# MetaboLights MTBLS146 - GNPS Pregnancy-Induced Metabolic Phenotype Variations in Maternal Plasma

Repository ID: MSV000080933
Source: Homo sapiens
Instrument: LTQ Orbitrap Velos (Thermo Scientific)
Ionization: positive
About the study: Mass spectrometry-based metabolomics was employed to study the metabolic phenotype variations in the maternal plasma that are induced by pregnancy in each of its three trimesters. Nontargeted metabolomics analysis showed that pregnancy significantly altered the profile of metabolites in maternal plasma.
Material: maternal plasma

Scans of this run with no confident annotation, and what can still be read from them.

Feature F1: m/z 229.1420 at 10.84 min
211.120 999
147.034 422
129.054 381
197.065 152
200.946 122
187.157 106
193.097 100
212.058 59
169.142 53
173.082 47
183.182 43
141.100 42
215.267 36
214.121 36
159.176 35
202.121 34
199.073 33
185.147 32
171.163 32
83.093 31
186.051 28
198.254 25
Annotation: Best ion formula, uncertain: C12H21O4+. This scan alone may not settle the call. Some main peaks are unassigned, so the spectrum may be mixed.

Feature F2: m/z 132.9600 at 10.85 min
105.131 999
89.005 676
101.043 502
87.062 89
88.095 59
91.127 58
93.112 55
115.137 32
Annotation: Reads as inorganic or metal-containing ion. This scan alone may not settle the call. Confidence 0.78.

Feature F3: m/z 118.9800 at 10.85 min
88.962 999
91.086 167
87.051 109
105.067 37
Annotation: Reads as inorganic or metal-containing ion. This scan alone may not settle the call. Confidence 0.78.

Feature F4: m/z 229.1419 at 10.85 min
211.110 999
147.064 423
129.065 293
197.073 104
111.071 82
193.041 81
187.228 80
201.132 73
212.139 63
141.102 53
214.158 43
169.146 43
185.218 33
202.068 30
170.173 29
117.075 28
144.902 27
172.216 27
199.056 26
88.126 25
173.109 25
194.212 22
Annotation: Best ion formula, uncertain: C12H21O4+. This scan alone may not settle the call. Some main peaks are unassigned, so the spectrum may be mixed.

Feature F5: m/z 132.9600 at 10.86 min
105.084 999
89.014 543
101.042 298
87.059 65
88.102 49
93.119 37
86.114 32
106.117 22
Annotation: Reads as inorganic or metal-containing ion. This scan alone may not settle the call. Confidence 0.78.

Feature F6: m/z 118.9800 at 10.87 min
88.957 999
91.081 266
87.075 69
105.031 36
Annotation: Reads as inorganic or metal-containing ion. This scan alone may not settle the call. Confidence 0.78.

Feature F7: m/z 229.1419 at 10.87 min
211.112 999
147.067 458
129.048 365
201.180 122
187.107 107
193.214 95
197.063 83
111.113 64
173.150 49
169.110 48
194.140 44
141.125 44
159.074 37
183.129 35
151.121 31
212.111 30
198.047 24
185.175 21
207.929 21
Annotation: Best ion formula, uncertain: C12H21O4+. This scan alone may not settle the call. Some main peaks are unassigned, so the spectrum may be mixed.

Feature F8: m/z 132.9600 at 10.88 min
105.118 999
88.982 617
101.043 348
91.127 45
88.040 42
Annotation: Reads as inorganic or metal-containing ion. This scan alone may not settle the call. Confidence 0.78.

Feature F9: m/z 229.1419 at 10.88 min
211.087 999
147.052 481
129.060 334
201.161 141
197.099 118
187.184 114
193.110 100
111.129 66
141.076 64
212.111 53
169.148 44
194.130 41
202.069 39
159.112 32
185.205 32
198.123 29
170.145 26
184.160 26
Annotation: Best ion formula, uncertain: C12H21O4+. This scan alone may not settle the call. Some main peaks are unassigned, so the spectrum may be mixed.

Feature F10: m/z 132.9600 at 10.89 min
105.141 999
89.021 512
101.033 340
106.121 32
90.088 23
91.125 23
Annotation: Reads as inorganic or metal-containing ion. This scan alone may not settle the call. Confidence 0.78.

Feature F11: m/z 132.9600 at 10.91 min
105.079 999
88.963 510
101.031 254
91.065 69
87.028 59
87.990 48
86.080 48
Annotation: Reads as inorganic or metal-containing ion. This scan alone may not settle the call. Confidence 0.78.

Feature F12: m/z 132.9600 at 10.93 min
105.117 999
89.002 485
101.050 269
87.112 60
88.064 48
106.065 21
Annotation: Reads as inorganic or metal-containing ion. This scan alone may not settle the call. Confidence 0.78.

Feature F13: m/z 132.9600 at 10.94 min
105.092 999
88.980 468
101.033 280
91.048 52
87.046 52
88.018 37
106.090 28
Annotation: Reads as inorganic or metal-containing ion. This scan alone may not settle the call. Confidence 0.78.

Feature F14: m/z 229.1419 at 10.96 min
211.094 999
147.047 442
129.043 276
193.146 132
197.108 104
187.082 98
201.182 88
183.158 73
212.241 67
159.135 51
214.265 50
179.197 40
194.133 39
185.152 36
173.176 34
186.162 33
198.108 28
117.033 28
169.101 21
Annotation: Best ion formula, uncertain: C12H21O4+. This scan alone may not settle the call. Some main peaks are unassigned, so the spectrum may be mixed.

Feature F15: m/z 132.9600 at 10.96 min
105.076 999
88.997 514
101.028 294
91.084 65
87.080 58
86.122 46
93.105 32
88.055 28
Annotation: Reads as inorganic or metal-containing ion. This scan alone may not settle the call. Confidence 0.78.

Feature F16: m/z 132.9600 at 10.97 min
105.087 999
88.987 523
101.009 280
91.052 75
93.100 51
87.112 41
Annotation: Reads as inorganic or metal-containing ion. This scan alone may not settle the call. Confidence 0.78.

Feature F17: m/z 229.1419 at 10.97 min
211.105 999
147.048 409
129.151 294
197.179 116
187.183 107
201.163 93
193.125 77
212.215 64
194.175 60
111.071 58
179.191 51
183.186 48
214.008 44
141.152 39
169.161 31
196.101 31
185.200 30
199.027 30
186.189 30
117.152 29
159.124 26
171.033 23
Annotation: Best ion formula, uncertain: C12H21O4+. This scan alone may not settle the call. Some main peaks are unassigned, so the spectrum may be mixed.

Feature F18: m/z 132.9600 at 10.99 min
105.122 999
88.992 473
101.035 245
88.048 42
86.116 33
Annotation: Reads as inorganic or metal-containing ion. This scan alone may not settle the call. Confidence 0.78.

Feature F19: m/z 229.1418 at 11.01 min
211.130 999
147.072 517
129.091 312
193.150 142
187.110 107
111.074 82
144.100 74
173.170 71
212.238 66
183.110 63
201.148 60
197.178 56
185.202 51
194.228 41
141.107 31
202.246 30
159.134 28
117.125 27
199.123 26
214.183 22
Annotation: Best ion formula, uncertain: C12H21O4+. This scan alone may not settle the call.

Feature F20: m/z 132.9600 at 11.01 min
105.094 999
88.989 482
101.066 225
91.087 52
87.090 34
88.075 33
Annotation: Reads as inorganic or metal-containing ion. This scan alone may not settle the call. Confidence 0.78.

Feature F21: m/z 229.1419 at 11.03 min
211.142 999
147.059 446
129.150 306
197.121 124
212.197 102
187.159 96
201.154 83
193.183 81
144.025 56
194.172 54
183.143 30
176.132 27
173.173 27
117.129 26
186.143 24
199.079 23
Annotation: Best ion formula, uncertain: C12H21O4+. This scan alone may not settle the call. Some main peaks are unassigned, so the spectrum may be mixed.

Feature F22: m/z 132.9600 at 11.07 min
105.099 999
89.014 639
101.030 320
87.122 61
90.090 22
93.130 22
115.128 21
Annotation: Reads as inorganic or metal-containing ion. This scan alone may not settle the call. Confidence 0.78.
